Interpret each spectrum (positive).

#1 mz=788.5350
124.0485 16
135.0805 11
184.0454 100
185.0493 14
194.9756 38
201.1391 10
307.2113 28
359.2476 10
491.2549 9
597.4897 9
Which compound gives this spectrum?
Low-mass fragments fit 135.0805 C9H11O+. RT 263 s.

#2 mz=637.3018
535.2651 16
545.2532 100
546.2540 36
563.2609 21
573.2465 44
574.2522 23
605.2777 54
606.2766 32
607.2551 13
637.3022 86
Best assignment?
Ion C37H41N4O6+, likely [M+H]+ of C37H40N4O6; structure open. RT 258 s.

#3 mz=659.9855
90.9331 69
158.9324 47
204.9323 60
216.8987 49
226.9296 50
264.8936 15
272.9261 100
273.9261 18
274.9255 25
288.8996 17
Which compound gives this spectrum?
Reads as inorganic or metal-containing ion. Confidence 0.65. RT 14 s.

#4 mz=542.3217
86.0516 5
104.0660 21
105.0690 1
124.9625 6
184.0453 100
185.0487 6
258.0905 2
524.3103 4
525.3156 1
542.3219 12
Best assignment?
Ranked ion formulas (unconfirmed): C26H50NNaO7P+ (score 0.23, explains 58%). RT 194 s.

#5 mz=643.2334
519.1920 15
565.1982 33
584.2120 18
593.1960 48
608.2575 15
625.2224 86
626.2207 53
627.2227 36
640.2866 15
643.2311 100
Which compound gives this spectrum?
Mass differences fit H2O to 625.2224. RT 253 s.

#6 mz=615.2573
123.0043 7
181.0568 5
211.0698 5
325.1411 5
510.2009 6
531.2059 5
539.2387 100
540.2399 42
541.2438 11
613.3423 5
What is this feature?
Ion formula probably C34H40NaO9+. Confidence 0.66. RT 243 s.
Peaks:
- 539.2387 C32H36NaO6+ (loss of C2H4O3)
- 325.1411 C18H22NaO4+
- 123.0043 C4H4NaO3+
Ranked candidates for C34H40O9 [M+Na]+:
- COc1cc(CC2CC#CC3CCCC34CCC(C4)Oc3cc(cc(O)c3O)C3CC(OC(=O)CO)CC2O3)ccc1O (in silico), p=17%
- none of these, p=83%

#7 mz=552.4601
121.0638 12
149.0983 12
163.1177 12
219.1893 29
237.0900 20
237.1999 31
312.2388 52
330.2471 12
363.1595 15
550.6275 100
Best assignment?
No annotation. RT 318 s.

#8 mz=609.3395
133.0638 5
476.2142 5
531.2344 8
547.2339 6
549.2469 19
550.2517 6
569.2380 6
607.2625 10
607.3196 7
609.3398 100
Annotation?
Unassigned. RT 224 s.

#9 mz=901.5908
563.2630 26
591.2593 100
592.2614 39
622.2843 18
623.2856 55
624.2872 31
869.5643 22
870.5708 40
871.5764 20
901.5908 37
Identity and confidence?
Mass differences fit CH2O to 871.5764, CH4O to 869.5643. RT 452 s.

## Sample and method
Organism: Pseudo-nitzschia multistriata
Mass spectrometer: impact HD
Preparation in this study: Cells dried and extracted with methanol; supernatants extracted by C18 solid phase extraction and eluted with methanol. UPLC Kinetex C18 column, Bruker Maxis Impact Q-TOF, ESI positive mode.
Sample metadata: material: cells (endometabolome)
Title: Pseudo-nitzschia multistriata
